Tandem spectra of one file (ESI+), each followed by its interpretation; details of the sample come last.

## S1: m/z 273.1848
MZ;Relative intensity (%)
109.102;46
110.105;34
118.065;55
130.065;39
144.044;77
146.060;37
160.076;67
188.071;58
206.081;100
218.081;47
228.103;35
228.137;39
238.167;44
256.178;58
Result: Best ion formula, uncertain: C18H25O2+. Another ion of the same compound would help confirm this. Much of the strong signal is not assigned to this ion. Retention 11.1 min.

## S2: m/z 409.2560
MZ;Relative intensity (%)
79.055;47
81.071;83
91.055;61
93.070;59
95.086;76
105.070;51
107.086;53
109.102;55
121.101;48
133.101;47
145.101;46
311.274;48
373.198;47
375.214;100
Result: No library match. No formula scored well. By mass alone: 95.086 C7H11+, 91.055 C7H7+, 81.071 C6H9+. Commonly read as 91.055 (benzyl or tropylium), though other structures fit. Retention 11.0 min.

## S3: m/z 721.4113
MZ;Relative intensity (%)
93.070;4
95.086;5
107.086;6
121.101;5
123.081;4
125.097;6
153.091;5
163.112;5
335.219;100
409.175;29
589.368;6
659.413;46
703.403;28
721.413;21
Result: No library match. No formula scored well. Neutral losses: H2O to 703.403. By mass alone: 125.097 C8H13O+, 107.086 C8H11+. Retention 11.1 min.

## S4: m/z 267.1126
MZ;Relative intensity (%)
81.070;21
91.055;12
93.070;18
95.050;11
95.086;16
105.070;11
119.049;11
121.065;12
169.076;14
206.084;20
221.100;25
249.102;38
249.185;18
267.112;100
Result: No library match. No formula scored well. Neutral losses: H2O to 249.102. By mass alone: 95.086 C7H11+, 93.070 C7H9+, 81.070 C6H9+. Retention 10.8 min.

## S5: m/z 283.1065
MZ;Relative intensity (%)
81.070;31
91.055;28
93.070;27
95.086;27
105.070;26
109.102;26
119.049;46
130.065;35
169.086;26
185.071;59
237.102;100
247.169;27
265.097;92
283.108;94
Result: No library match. Tentative formulas, best first: C12H21NaO4P+ (score 0.19, explains 86%). Neutral losses: H2O to 265.097, CH2O2 to 237.102. By mass alone: 130.065 C9H8N+, 91.055 C7H7+, 81.070 C6H9+. Commonly read as 130.065 (indole methylene), 91.055 (benzyl or tropylium), though other structures fit. Retention 10.7 min.

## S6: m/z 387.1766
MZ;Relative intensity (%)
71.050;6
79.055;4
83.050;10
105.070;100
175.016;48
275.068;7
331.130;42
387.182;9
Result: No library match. No formula scored well. By mass alone: 105.070 C8H9+, 83.050 C5H7O+. Retention 11.0 min.

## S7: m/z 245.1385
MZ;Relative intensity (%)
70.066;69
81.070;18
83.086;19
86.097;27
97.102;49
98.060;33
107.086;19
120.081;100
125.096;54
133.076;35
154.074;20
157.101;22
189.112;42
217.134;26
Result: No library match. No formula scored well. Neutral losses: C6H10O5 to 83.086. By mass alone: 125.096 C8H13O+, 120.081 C8H10N+, 97.102 C7H13+. Commonly read as 120.081 (phenylalanine immonium), though other structures fit. Retention 10.8 min.

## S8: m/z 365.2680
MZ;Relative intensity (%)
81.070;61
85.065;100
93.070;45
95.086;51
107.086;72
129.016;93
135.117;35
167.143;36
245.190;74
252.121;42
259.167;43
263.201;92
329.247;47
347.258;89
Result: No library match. No formula scored well. Neutral losses: H2O to 347.258, 2 H2O to 329.247. By mass alone: 107.086 C8H11+, 85.065 C5H9O+, 81.070 C6H9+. Retention 11.0 min.

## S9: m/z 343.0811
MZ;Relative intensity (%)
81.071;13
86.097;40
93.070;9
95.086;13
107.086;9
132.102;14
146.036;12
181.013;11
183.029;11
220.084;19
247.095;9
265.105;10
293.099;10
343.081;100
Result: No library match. No formula scored well. By mass alone: 132.102 C6H14NO2+, 95.086 C7H11+, 86.097 C5H12N+. Commonly read as 86.097 (leucine or isoleucine immonium), though other structures fit. Retention 10.8 min.

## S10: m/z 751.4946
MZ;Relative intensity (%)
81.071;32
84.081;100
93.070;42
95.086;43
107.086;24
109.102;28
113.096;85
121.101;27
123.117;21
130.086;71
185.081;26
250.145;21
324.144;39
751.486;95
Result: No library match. Tentative formulas, best first: C37H71N2O13+ (score 0.26, explains 96%). By mass alone: 130.086 C6H12NO2+, 113.096 C7H13O+, 84.081 C5H10N+. Commonly read as 84.081 (lysine or pipecolate immonium), though other structures fit. Retention 10.6 min.

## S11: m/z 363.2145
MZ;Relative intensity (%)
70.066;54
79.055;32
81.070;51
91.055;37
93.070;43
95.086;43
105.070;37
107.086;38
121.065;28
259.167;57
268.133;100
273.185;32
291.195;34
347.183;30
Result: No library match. No formula scored well. By mass alone: 95.086 C7H11+, 93.070 C7H9+, 81.070 C6H9+. Retention 10.2 min.

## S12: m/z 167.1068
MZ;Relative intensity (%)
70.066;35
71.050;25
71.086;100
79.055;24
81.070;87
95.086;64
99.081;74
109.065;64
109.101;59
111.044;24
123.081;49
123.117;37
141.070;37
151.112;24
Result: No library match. No formula scored well. Neutral losses: CO2 to 123.117, C4H8 to 111.044. By mass alone: 109.065 C7H9O+, 99.081 C6H11O+, 81.070 C6H9+. Retention 10.3 min.

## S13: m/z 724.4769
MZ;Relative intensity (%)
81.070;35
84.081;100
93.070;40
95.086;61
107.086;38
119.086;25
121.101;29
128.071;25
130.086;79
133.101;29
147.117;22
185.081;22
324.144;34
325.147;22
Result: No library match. Tentative formulas, best first: C36H71NO11P+ (score 0.18, explains 100%); C43H66NO8+ (score 0.15, explains 100%). By mass alone: 130.086 C6H12NO2+, 95.086 C7H11+, 84.081 C5H10N+. Commonly read as 84.081 (lysine or pipecolate immonium), though other structures fit. Retention 10.7 min.

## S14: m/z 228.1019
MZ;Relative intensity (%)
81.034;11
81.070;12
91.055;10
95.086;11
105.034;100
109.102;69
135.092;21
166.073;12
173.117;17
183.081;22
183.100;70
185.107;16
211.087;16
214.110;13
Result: Best ion formula, uncertain: C14H14NO2+. Retention 10.2 min.

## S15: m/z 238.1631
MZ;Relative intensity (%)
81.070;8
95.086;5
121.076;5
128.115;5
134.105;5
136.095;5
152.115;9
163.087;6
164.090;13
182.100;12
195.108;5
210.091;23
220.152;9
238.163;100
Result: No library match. No formula scored well. Neutral losses: H2O to 220.152, C4H8 to 182.100. By mass alone: 95.086 C7H11+, 81.070 C6H9+. Retention 10.2 min.

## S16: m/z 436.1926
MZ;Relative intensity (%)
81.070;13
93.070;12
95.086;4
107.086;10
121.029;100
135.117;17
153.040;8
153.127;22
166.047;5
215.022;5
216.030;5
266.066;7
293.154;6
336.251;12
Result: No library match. No formula scored well. By mass alone: 153.127 C10H17O+, 135.117 C10H15+, 81.070 C6H9+. Retention 10.3 min.

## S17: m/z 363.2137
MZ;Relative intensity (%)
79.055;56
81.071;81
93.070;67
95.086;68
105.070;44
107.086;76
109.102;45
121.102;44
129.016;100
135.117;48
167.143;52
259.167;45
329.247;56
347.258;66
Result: Best ion formula, uncertain: C19H32NaO5+. Another ion of the same compound would help confirm this. Retention 11.0 min.

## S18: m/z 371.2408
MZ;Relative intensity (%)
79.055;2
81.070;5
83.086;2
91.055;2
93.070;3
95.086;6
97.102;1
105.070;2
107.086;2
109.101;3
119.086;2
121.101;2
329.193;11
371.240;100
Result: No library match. No formula scored well. By mass alone: 95.086 C7H11+, 93.070 C7H9+, 81.070 C6H9+. Retention 10.6 min.

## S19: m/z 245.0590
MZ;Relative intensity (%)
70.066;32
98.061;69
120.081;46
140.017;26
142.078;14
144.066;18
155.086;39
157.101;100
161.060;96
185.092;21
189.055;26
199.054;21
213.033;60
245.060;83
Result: Fragment formulas: 213.033 C8H9N2O3S+, 199.054 C8H11N2O2S+, 140.017 C6H6NOS+, 120.081 C8H10N+, 98.061 C5H8NO+, 70.066 C4H8N+. Best ion formula, uncertain: C9H13N2O4S+. Retention 11.0 min.

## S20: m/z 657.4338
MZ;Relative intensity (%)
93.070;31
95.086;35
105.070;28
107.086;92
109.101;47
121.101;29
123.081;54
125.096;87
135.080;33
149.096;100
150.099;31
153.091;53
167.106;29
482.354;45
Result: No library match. No formula scored well. By mass alone: 149.096 C10H13O+, 125.096 C8H13O+, 107.086 C8H11+. Retention 10.6 min.

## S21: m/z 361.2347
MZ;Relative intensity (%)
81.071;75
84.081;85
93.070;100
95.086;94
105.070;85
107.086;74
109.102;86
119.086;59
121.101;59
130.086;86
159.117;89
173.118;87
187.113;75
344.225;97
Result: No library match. No formula scored well. By mass alone: 159.117 C12H15+, 95.086 C7H11+, 93.070 C7H9+. Retention 10.8 min.

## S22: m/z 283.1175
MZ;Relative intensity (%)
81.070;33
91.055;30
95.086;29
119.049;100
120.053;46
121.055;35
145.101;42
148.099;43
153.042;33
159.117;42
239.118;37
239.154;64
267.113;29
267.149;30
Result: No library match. No formula scored well. By mass alone: 145.101 C11H13+, 91.055 C7H7+, 81.070 C6H9+. Commonly read as 91.055 (benzyl or tropylium), though other structures fit. Retention 10.3 min.

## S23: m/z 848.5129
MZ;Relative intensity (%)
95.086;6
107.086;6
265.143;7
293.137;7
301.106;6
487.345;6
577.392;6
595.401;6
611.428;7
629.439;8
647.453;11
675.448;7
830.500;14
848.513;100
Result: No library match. No formula scored well. By mass alone: 95.086 C7H11+. Retention 11.0 min.

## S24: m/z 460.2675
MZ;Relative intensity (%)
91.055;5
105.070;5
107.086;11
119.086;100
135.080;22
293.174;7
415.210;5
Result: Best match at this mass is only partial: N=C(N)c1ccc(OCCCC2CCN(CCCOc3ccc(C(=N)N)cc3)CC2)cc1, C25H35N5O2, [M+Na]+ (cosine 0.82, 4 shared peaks). Tentative formulas, best first: C24H39NNaO6+ (score 0.08, explains 100%). By mass alone: 135.080 C9H11O+, 119.086 C9H11+, 107.086 C8H11+. Retention 11.2 min.

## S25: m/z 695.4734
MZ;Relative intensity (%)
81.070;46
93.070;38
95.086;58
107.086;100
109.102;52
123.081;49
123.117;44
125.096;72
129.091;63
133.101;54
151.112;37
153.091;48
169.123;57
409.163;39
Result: Fragments: 129.091 C7H13O2+, 125.096 C8H13O+, 107.086 C8H11+. Best ion formula, uncertain: C39H67O10+. Retention 10.7 min.
Candidates for C39H66O10 [M+H]+, with the chance of each: 0.09 CC1CC(C)C(O)(CO)OC1C1CC(C)C(C2(C)CCC(C3(C)CC(C)C4(OC(CC5CCC(C)C(C(C)C(=O)O)O5)CCC4C)O3)O2)O1; 0.05 COC1CC(CC2CCC(C)C(C(C)C(=O)O)O2)OC2(OC(C)(C3CCC(C)(C4OC(C5OC(O)C(C)CC5C)CC4C)O3)CC2C)C1C; 0.04 CC(=CC(C)C(=O)O)CCC(O)CC1CC(O)C(C)C2(O1)OC(C)(C1CCC(C)(C3OC(C4OC(CO)C(C)CC4C)CC3C)O1)CC2C; 0.82 none of these

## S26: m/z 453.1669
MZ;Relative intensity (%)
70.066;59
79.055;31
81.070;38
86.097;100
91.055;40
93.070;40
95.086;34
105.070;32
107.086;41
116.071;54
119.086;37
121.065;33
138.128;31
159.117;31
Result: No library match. No formula scored well. By mass alone: 116.071 C5H10NO2+, 107.086 C8H11+, 86.097 C5H12N+. Commonly read as 86.097 (leucine or isoleucine immonium), though other structures fit. Retention 11.2 min.

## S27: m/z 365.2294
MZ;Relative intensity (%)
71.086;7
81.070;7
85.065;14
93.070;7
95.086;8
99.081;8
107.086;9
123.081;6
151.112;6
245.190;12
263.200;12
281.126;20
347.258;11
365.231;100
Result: Best ion formula, uncertain: C19H34NaO5+. Another ion of the same compound would help confirm this. Retention 10.9 min.

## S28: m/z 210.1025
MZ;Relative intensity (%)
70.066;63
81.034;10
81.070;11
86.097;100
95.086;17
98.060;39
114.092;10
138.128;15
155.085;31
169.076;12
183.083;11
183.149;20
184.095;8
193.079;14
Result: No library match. No formula scored well. By mass alone: 155.085 C12H11+, 86.097 C5H12N+, 81.070 C6H9+. Commonly read as 86.097 (leucine or isoleucine immonium), though other structures fit. Retention 10.5 min.

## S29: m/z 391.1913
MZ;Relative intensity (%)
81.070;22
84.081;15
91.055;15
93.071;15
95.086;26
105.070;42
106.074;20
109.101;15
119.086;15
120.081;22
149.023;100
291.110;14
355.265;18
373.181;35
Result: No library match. No formula scored well. Neutral losses: H2O to 373.181. By mass alone: 105.070 C8H9+, 95.086 C7H11+, 81.070 C6H9+. Retention 10.7 min.

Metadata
Instrument: Q Exactive
Run type: medium control
Extract: ethyl acetate
Medium: modified MYM agar
Data set: Streptomyces scabiei 87.22 MYMm/YMSm/OBA positive and negative ionization mode
